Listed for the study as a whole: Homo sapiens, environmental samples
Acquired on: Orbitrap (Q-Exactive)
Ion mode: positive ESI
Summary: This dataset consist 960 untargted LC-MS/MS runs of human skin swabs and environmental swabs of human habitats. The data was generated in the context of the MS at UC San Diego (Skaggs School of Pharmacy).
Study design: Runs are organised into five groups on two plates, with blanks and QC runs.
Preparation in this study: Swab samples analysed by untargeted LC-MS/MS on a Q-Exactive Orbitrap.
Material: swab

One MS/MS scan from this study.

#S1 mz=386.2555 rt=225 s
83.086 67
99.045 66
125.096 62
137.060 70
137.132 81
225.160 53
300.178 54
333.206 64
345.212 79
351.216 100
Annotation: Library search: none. No confident formula. By mass alone: 137.132 C10H17+, 99.045 C5H7O2+, 83.086 C6H11+.
